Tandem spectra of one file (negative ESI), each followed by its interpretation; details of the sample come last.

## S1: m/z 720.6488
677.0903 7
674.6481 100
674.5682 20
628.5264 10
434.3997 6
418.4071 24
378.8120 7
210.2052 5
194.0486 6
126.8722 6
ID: Ion formula C45H86NO5-; adduct and structure open. RT = 628 s Energy setting: 35.

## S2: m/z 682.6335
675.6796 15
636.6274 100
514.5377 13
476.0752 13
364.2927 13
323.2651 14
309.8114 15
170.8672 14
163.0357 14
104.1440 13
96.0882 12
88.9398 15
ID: Tentative composition C42H84NO5-. RT = 628 s Energy setting: 35.

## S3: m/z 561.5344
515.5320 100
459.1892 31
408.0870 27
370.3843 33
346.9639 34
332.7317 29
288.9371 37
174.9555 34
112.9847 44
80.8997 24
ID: Likely inorganic or metal-containing ion. RT = 629 s Energy setting: 35.

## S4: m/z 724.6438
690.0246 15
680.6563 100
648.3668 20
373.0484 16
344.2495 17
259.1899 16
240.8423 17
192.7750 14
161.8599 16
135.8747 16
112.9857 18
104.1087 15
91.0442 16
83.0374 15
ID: Ion formula C44H86NO6-; adduct and structure open. This scan alone may not settle the call. RT = 630 s Energy setting: 35.

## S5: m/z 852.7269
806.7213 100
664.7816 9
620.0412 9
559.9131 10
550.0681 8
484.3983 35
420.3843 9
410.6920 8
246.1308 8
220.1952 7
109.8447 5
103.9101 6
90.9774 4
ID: Tentative composition C51H98NO8-. RT = 631 s Energy setting: 35.
Peak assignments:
- 484.3983 = C28H54NO5-
- 806.7213 = C50H96NO6- loss of CH2O2

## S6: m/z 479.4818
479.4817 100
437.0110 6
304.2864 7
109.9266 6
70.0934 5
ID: Tentative composition C32H63O2-. RT = 631 s Energy setting: 35.

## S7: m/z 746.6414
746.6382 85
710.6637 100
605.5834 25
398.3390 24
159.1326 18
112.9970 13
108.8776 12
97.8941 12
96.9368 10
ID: [M+Cl]- of Cer 44:0;O4, C44H89NO5. This scan alone may not settle the call. RT = 631 s Energy setting: 35.
Peak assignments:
- 710.6637 = C44H88NO5- loss of HCl
- 746.6382 = C44H89ClNO5- (precursor)

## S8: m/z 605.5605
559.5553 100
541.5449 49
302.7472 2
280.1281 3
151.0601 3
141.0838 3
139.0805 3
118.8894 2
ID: Likely inorganic or metal-containing ion. RT = 632 s Energy setting: 35.

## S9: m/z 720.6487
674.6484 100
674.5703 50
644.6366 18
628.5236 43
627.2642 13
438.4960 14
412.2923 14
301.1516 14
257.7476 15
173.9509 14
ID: Ion formula C45H86NO5-; adduct and structure open. Much of the strong signal is not assigned to this ion. RT = 632 s Energy setting: 35.

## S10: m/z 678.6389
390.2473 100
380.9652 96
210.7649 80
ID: Tentative composition C43H84NO4-. This scan alone may not settle the call. The spectrum may be mixed. RT = 633 s Energy setting: 35.

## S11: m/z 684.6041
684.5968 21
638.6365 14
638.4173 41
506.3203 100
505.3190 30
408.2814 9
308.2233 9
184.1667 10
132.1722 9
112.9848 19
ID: Tentative composition C42H83ClNO3-. Another ion of the same compound would help confirm this. Much of the strong signal is not assigned to this ion. RT = 634 s Energy setting: 35.

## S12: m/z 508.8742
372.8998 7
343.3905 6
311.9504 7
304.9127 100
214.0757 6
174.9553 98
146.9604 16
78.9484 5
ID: Likely inorganic or metal-containing ion. RT = 634 s Energy setting: 35.

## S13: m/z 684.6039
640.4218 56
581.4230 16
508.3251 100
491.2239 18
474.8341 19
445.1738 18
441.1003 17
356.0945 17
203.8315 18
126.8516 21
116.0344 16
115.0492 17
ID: Tentative composition C42H83ClNO3-. Another ion of the same compound would help confirm this. Much of the strong signal is not assigned to this ion. RT = 636 s Energy setting: 35.

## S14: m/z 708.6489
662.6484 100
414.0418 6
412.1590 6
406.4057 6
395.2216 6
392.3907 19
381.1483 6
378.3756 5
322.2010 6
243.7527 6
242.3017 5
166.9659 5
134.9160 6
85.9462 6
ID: Ion formula C44H86NO5-; adduct and structure open. RT = 636 s Energy setting: 35.

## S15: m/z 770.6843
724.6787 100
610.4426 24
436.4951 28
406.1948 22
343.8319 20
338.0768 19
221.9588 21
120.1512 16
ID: Tentative composition C46H92NO7-. RT = 636 s Energy setting: 35.

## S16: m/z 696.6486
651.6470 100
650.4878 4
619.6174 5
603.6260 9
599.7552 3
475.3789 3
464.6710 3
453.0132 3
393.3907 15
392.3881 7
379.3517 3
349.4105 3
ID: Tentative composition C43H86NO5-. RT = 637 s Energy setting: 35.

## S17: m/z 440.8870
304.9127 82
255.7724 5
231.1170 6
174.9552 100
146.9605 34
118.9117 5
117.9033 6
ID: Likely inorganic or metal-containing ion. This scan alone may not settle the call. RT = 637 s Energy setting: 35.

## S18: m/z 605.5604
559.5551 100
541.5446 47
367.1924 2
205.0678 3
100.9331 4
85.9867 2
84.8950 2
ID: Likely inorganic or metal-containing ion. RT = 638 s Energy setting: 35.

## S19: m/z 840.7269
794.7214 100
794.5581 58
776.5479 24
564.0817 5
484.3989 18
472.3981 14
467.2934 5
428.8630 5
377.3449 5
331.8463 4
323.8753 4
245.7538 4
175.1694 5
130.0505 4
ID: Tentative composition C50H98NO8-. RT = 638 s Energy setting: 35.
Peak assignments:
- 130.0505 = C5H8NO3-
- 175.1694 = C10H23O2-
- 472.3981 = C27H54NO5-
- 484.3989 = C28H54NO5-
- 794.7214 = C49H96NO6- loss of CH2O2

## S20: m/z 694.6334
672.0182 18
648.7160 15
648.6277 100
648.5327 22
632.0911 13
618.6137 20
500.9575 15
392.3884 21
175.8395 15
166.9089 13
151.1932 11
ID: Ion formula C43H84NO5-; adduct and structure open. This scan alone may not settle the call. RT = 639 s Energy setting: 35.

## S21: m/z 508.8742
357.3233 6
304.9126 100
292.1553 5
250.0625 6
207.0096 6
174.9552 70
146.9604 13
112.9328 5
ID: Likely inorganic or metal-containing ion. RT = 639 s Energy setting: 35.

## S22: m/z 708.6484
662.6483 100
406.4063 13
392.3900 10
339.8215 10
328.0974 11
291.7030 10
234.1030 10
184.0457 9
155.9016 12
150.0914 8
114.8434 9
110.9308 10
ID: Tentative composition C44H86NO5-. RT = 639 s Energy setting: 35.

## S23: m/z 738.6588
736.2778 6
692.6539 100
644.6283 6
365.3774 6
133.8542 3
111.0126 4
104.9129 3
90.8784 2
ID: Tentative composition C45H88NO6-. Likely class: Sphingolipids. RT = 640 s Energy setting: 35.
Peak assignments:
- 365.3774 = C25H49O-
- 692.6539 = C44H86NO4- loss of CH2O2

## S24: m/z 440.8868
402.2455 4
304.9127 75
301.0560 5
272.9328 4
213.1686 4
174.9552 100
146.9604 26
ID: Likely inorganic or metal-containing ion. This scan alone may not settle the call. RT = 641 s Energy setting: 35.

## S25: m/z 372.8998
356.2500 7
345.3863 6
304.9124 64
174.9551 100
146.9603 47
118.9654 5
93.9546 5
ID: Likely inorganic or metal-containing ion. RT = 641 s Energy setting: 35.

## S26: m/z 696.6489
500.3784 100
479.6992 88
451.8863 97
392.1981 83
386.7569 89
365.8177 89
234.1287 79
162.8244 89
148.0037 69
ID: Tentative composition C43H86NO5-. Much of the strong signal is not assigned to this ion. RT = 642 s Energy setting: 35.

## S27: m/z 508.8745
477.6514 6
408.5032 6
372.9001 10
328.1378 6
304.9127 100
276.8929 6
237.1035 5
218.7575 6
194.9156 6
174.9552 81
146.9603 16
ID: Likely inorganic or metal-containing ion. RT = 642 s Energy setting: 35.

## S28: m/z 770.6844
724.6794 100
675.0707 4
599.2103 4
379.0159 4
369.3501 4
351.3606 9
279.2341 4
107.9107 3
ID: Tentative composition C46H92NO7-. Likely class: Sphingolipids. RT = 643 s Energy setting: 35.
Peak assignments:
- 351.3606 = C24H47O-
- 369.3501 = C27H45-
- 724.6794 = C45H90NO5- loss of CH2O2

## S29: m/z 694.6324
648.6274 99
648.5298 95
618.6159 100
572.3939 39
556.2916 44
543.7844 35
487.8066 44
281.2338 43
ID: Tentative composition C43H84NO5-. Much of the strong signal is not assigned to this ion. RT = 643 s Energy setting: 35.

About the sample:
Sample origin: Homo sapiens
Mass spectrometer: Obitrap ID-X Tribrid
Clinical group: deceased body donor
Decomposition stage: Skeletonised
Time: 872 days post-mortem
Method: HILIC, negative ESI, metabolomics
Material: tibial bone
Dataset: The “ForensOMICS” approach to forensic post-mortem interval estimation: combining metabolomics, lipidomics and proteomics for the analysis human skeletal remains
